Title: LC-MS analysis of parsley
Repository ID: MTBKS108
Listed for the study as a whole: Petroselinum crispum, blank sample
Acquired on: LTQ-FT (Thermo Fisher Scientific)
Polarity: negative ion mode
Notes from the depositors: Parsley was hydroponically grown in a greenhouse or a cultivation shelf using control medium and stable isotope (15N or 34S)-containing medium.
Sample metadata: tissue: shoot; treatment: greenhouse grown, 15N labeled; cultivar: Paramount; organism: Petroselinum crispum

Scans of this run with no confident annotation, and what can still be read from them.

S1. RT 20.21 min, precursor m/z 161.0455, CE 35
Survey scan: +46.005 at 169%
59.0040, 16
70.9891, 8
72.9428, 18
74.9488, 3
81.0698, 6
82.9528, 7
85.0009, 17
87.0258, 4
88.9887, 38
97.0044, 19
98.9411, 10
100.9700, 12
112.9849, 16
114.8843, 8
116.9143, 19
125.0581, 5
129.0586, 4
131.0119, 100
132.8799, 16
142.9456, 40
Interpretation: Best ion formula, uncertain: C6H9O5-. Much of the strong signal is not assigned to this ion.

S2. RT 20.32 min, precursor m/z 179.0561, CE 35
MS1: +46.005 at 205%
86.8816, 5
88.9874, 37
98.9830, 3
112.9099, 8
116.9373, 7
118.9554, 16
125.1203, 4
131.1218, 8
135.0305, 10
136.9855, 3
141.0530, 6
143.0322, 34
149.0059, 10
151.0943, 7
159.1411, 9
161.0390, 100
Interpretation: Best ion formula, uncertain: C6H11O6-. Much of the strong signal is not assigned to this ion.

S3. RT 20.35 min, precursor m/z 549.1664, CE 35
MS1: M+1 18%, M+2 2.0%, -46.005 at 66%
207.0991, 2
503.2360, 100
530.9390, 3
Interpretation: Best ion formula, uncertain: C19H33O18-. A better scan would help confirm this. Much of the strong signal is not assigned to this ion.

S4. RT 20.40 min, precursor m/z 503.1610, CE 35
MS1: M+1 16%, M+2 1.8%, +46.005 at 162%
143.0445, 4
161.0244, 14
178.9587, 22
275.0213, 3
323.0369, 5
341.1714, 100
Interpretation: Best ion formula, uncertain: C18H31O16-. Another ion of the same compound would help confirm this. Much of the strong signal is not assigned to this ion.

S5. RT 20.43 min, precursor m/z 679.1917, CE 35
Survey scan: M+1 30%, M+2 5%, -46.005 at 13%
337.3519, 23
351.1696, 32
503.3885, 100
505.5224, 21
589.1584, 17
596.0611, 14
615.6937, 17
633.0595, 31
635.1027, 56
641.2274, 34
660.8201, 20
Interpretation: Best ion formula, uncertain: C24H39O22-. A better scan would help confirm this. Much of the strong signal is not assigned to this ion.

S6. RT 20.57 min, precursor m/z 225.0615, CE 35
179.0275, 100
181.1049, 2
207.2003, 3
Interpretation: Best ion formula, uncertain: C7H13O8-. Another ion of the same compound would help confirm this. Much of the strong signal is not assigned to this ion. The spectrum may be mixed.

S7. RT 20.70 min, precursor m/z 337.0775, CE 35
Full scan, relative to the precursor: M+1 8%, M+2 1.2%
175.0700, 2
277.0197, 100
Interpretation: [M-H]- of C12H18O11; a weak lead is ascorbyl glucoside, O=C1OC(C(O)CO)C(O)=C1OC1OC(CO)C(O)C(O)C1O or something close to it. A better scan would help confirm this.
Annotated peaks: 277.0197 C9H9O10- (C3H8O lost)
Candidates for C12H18O11 [M-H]-, with the chance of each: 0.60 ascorbyl glucoside, O=C1OC(C(O)CO)C(O)=C1OC1OC(CO)C(O)C(O)C1O | 0.40 something else

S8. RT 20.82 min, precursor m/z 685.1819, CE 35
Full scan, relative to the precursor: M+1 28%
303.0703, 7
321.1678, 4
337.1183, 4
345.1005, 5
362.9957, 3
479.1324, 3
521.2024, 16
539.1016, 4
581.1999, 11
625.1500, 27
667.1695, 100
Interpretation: Candidate ion formulas, none certain: C29H35FN2O14P-, score 0.64. If right, neutral C29H36FN2O14P, [M-H]-. Under C29H35FN2O14P-: fragment formulas: 667.1695 C29H33FN2O13P-, 625.1500 C28H31FO13P-, 321.1678 C13H25N2O7-. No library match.

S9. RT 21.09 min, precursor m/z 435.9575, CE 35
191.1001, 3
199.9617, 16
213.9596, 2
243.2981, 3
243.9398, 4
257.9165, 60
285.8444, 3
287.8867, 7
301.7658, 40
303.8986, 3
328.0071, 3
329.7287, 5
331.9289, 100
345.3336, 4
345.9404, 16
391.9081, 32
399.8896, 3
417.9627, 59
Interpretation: Reads as inorganic or metal-containing ion.

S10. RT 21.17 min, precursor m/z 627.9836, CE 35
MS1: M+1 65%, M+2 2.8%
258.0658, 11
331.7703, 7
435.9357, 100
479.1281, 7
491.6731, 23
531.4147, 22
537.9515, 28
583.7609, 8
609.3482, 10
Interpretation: Reads as inorganic or metal-containing ion.

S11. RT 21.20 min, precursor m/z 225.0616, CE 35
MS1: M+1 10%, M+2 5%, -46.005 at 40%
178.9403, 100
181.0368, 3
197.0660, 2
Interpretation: Best ion formula, uncertain: C7H13O8-. Much of the strong signal is not assigned to this ion.

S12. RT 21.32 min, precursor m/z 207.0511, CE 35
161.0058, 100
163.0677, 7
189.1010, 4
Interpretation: Composition C7H11O7-; not identified further. A better scan would help confirm this. Much of the strong signal is not assigned to this ion. The spectrum may be mixed.

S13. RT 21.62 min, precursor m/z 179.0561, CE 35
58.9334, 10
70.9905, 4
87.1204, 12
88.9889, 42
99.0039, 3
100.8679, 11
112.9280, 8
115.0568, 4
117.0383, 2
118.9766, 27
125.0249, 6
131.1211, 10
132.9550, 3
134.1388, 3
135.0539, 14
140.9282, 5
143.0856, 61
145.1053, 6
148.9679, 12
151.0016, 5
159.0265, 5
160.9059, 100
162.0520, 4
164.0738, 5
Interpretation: Best ion formula, uncertain: C6H11O6-. Much of the strong signal is not assigned to this ion. The spectrum may be mixed.

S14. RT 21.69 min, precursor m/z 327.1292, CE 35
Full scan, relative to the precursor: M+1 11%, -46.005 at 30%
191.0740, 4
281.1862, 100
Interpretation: Best ion formula, uncertain: C12H23O10-. A better scan would help confirm this. Much of the strong signal is not assigned to this ion.

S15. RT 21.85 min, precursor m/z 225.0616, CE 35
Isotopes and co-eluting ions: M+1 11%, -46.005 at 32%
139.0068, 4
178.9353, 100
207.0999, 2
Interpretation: Best ion formula, uncertain: C7H13O8-. Much of the strong signal is not assigned to this ion.
